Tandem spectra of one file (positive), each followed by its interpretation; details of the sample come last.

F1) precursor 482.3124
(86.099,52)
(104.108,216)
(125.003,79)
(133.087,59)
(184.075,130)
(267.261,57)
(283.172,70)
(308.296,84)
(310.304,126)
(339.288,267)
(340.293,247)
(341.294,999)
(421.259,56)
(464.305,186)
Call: Ion formula probably C23H47NO7P+. The selected precursor is its M+2 isotope peak. RT = 503 s

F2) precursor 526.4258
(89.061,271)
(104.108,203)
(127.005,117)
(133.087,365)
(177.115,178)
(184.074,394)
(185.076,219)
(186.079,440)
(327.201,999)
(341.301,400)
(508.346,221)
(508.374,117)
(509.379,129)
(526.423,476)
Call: By mass alone: 104.108 C5H14NO+, 89.061 C4H9O2+. RT = 497 s

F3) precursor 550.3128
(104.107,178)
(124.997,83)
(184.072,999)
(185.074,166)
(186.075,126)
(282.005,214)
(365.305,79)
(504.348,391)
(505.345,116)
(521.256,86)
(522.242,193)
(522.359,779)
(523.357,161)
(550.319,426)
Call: Ion formula probably C26H49NO9P+. RT = 499 s

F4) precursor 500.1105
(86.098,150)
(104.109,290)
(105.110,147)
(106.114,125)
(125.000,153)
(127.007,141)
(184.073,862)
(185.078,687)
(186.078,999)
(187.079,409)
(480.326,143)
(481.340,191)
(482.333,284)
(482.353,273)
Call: By mass alone: 104.109 C5H14NO+, 86.098 C5H12N+. RT = 492 s

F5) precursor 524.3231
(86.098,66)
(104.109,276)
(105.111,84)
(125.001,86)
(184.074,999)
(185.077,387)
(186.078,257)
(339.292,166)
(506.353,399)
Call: By mass alone: 104.109 C5H14NO+, 86.098 C5H12N+. RT = 497 s

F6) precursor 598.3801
(104.108,76) "C5H14NO+"
(125.001,118) "C2H6O4P+"
(184.073,999) "C5H15NO4P+"
(185.078,77)
(493.345,51) "C29H50O4P+ loss of C3H7NO3"
(510.352,109)
(511.360,499)
(523.360,55) "C30H52O5P+ loss of C2H5NO2"
(580.366,88)
(598.386,880) "C32H57NO7P+ (precursor)"
Call: Ion formula probably C32H57NO7P+. A better scan would help confirm this. RT = 504 s

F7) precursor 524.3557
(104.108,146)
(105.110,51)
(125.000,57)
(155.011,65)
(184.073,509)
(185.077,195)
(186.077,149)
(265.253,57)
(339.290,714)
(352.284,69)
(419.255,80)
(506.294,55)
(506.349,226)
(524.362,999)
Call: Ion formula probably C26H53NO7P+. The selected precursor is its M+2 isotope peak. RT = 501 s

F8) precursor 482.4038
(72.082,138)
(89.061,262)
(133.086,356)
(170.058,44)
(177.114,186)
(195.123,52) "C8H19O5+"
(239.150,54) "C10H23O6+"
(283.177,999) "C12H27O7+ loss of C13H29N"
(313.276,567)
(341.303,56)
(464.313,142)
(465.384,96) "C25H53O7+ loss of NH3"
Call: C25H56NO7+; most likely C25H52O7 as [M+NH4]+. No structure assigned. Likely class: Organooxygen compounds. RT = 496 s.
Ranked candidates for C25H52O7 [M+NH4]+: CCCCCCCCCCCCCOCCOCCOCCOCCOCCOCCO: 0.22; CCCCCCCCCCCC(C)OCCOCCOCCOCCOCCOCCO (in silico): 0.10; something else: 0.68

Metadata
Sample origin: Homo sapiens
Mass spectrometer: Q-Tof Premier
Study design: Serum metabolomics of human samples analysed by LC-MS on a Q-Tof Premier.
Run details: method: Q-Tof Premier; material: serum
Study: serum metabolomics
